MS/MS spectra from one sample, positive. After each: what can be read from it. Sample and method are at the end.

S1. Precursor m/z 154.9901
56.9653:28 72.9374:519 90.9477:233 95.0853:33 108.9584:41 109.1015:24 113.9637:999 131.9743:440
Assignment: Likely inorganic or metal-containing ion. Confidence 0.80. It comes off at 4.7 min.

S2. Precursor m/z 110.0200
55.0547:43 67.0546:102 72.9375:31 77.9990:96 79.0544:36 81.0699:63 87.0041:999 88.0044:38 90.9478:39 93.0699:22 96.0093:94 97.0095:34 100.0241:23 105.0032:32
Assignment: Formula: undetermined. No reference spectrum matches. It comes off at 4.5 min.

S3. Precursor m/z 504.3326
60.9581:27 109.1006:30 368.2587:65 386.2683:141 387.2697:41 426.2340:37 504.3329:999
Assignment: Tentative composition C29H46NO6+. This scan alone may not settle the call. Confidence 0.87. It comes off at 4.5 min.
Fragment ions: 109.1006 C8H13+; 368.2587 C24H34NO2+; 386.2683 C24H36NO3+; 504.3329 C29H46NO6+ (precursor)

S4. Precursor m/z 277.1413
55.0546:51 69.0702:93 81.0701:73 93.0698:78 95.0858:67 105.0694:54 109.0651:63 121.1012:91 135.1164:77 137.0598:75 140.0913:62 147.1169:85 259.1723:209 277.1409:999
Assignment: C14H22NaO4+; most likely C14H22O4 as [M+Na]+. No structure assigned. This ion alone may not settle the call. Confidence 0.85. It comes off at 4.7 min.
Fragment ions: 55.0546 C4H7+; 69.0702 C5H9+; 81.0701 C6H9+; 93.0698 C7H9+; 95.0858 C7H11+; 105.0694 C8H9+; 109.0651 C7H9O+; 121.1012 C9H13+; 135.1164 C10H15+; 137.0598 C8H9O2+; 147.1169 C11H15+; 277.1409 C14H22NaO4+ (precursor)

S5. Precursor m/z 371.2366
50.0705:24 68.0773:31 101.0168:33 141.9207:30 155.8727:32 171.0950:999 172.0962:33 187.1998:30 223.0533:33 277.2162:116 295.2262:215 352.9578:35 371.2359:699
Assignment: Ranked ion formulas (unconfirmed): C19H35N2O3S+, score 0.44. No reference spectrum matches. It comes off at 4.7 min.

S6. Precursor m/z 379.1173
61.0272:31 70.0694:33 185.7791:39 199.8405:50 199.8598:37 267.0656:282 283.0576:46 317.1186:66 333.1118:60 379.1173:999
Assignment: Tentative composition C22H19O6+. Confidence 0.69. It comes off at 4.7 min.
Fragment ions: 267.0656 C16H11O4+; 333.1118 C21H17O4+; 379.1173 C22H19O6+ (precursor)
Candidates for C22H18O6 [M+H]+, with the chance of each: 0.11 Alpinumisoflavone acetate, CC(=O)Oc1ccc(-c2coc3cc4c(c(O)c3c2=O)C=CC(C)(C)O4)cc1; 0.89 none of these

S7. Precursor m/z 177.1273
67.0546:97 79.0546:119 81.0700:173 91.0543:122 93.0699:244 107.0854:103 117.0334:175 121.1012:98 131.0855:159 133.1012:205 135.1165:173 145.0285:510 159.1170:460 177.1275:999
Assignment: The ion is C12H17O+. Confidence 1.00. It comes off at 4.5 min.
Fragment ions: 67.0546 C5H7+; 79.0546 C6H7+; 81.0700 C6H9+; 91.0543 C7H7+; 93.0699 C7H9+; 107.0854 C8H11+; 121.1012 C9H13+; 131.0855 C10H11+; 133.1012 C10H13+; 135.1165 C10H15+; 159.1170 C12H15+; 177.1275 C12H17O+ (precursor)

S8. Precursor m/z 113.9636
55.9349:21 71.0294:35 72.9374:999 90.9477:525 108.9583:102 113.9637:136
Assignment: Likely iron adduct ion: FeC2H4NO+. Confidence 0.97. It comes off at 4.5 min.

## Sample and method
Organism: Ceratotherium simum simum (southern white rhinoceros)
MS platform: Q Exactive
Health: healthy
Material: feces
Extract: methanol-water (1:1)
Method: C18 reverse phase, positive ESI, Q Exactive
Sex: female
Dataset: SD Zoo - Rhino fecal samples 2019
Tags: Rhino, fecal
Repository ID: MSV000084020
